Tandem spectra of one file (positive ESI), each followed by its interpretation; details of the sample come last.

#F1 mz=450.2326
m/z 83.0496=5 C5H7O+,111.0443=13 C6H7O2+,127.0754=4,155.0701=100,156.0735=10,173.0807=22 C8H13O4+,174.0840=2,217.1067=17 C10H17O5+,236.0801=18,261.1331=3,389.1799=10 C18H29O9+ loss of C2H7NO,433.2064=82 C20H33O10+ loss of NH3,434.2097=23,435.2115=3
[M+NH4]+ of C20H32O10, probably 1,4,7,14,17,20-hexaoxacyclohexacosane-8,13,21,26-tetrone, O=C1CCCCC(=O)OCCOCCOC(=O)CCCCC(=O)OCCOCCO1. Likely class: Carboxylic acids and derivatives. Retention 4.3 min.
Chance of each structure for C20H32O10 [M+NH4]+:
1,4,7,14,17,20-hexaoxacyclohexacosane-8,13,21,26-tetrone, O=C1CCCCC(=O)OCCOCCOC(=O)CCCCC(=O)OCCOCCO1 0.74
none of these 0.26

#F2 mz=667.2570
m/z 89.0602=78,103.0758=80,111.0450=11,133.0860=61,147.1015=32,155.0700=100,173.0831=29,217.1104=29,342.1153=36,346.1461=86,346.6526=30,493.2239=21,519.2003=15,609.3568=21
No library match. No formula scored well. By mass alone: 89.0602 C4H9O2+. Retention 4.4 min.

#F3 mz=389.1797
m/z 83.0496=8 C5H7O+,101.0600=3,111.0442=17 C6H7O2+,127.0753=5 C7H11O2+,129.0545=4,149.0232=4 C8H5O3+,155.0700=100,156.0734=10,173.0806=30 C8H13O4+,174.0842=3,217.1067=16 C10H17O5+ loss of C8H12O4,261.1328=3,345.1536=5 C16H25O8+ loss of C2H4O,389.1798=35 precursor
[M+H]+ of C18H28O9; a weak lead is 1,4,7,14,17-pentaoxacyclotricosane-8,13,18,23-tetrone, O=C1CCCCC(=O)OCCOC(=O)CCCCC(=O)OCCOCCO1 or something close to it. Retention 4.4 min.
Chance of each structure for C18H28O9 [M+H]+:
1,4,7,14,17-pentaoxacyclotricosane-8,13,18,23-tetrone, O=C1CCCCC(=O)OCCOC(=O)CCCCC(=O)OCCOCCO1 0.38
none of these 0.62

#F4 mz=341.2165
m/z 87.0444=4,89.0601=84 C4H9O2+,90.0633=4,103.0756=100 C5H11O2+,104.0789=7,107.0704=2,133.0858=42,134.0893=2,147.1014=21 C7H15O3+ loss of C8H18O5,149.0711=2,155.0697=2,177.1118=7 C8H17O4+ loss of C7H16O4,192.0766=5,341.2140=2 precursor
[M+H]+ of C15H32O8; a weak lead is COCCOCCOCCOCCOCCOCCOCCO or something close to it. Likely class: Organooxygen compounds. Retention 4.4 min.
Chance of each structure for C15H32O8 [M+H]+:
COCCOCCOCCOCCOCCOCCOCCO 0.50
none of these 0.50

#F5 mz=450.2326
m/z 83.0496=4 C5H7O+,111.0442=13 C6H7O2+,127.0753=4,155.0700=100,156.0733=10,173.0806=23 C8H13O4+,217.1066=18 C10H17O5+,236.0800=13,261.1327=3,389.1798=11 C18H29O9+ loss of C2H7NO,390.1830=3,433.2062=88 C20H33O10+ loss of NH3,434.2095=24,435.2113=3
[M+NH4]+ of C20H32O10, probably 1,4,7,14,17,20-hexaoxacyclohexacosane-8,13,21,26-tetrone, O=C1CCCCC(=O)OCCOCCOC(=O)CCCCC(=O)OCCOCCO1. Likely class: Carboxylic acids and derivatives. Retention 4.4 min.
Chance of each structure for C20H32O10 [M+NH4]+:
1,4,7,14,17,20-hexaoxacyclohexacosane-8,13,21,26-tetrone, O=C1CCCCC(=O)OCCOCCOC(=O)CCCCC(=O)OCCOCCO1 0.74
none of these 0.26

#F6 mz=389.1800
m/z 83.0496=8 C5H7O+,101.0600=3,111.0442=17 C6H7O2+,127.0753=5 C7H11O2+,129.0546=5 C6H9O3+,149.0232=4 C8H5O3+,155.0700=100,156.0734=11,173.0806=33 C8H13O4+,174.0840=3,217.1068=17 C10H17O5+ loss of C8H12O4,261.1329=4 C12H21O6+ loss of C6H8O3,345.1537=5 C16H25O8+ loss of C2H4O,389.1799=36 precursor
Ion formula probably C18H29O9+. May be an in-source fragment. Retention 4.5 min.

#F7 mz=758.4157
m/z 89.0601=29 C4H9O2+,111.0442=15 C6H7O2+,133.0858=15,137.0597=10 C8H9O2+,155.0701=100,156.0734=10,173.0807=44 C8H13O4+,199.0962=7 C10H15O4+,217.1067=30 C10H17O5+,261.1328=19 C12H21O6+,389.1800=13 C18H29O9+,433.2059=11 C20H33O10+,477.2323=11 C22H37O11+,741.3879=10 C34H61O17+ loss of NH3
Ion formula probably C34H64NO17+. Retention 4.5 min.

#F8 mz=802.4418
m/z 89.0601=37 C4H9O2+,103.0757=8 C5H11O2+,111.0442=15 C6H7O2+,133.0858=23,137.0596=9 C8H9O2+,155.0700=100,156.0736=8,173.0806=47 C8H13O4+,217.1066=33 C10H17O5+,261.1327=21 C12H21O6+,389.1800=15 C18H29O9+,433.2053=13,477.2321=14 C22H37O11+,785.4129=8 C36H65O18+ loss of NH3
Ion formula probably C36H68NO18+. Retention 4.5 min.

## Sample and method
Species: Homo sapiens
MS platform: Q Exactive
Study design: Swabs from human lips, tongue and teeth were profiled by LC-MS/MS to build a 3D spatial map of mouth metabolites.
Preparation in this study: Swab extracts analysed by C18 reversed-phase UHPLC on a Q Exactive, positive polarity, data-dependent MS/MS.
Material: mouth swab
Method: C18 RP-UHPLC, Q Exactive, positive mode
Study: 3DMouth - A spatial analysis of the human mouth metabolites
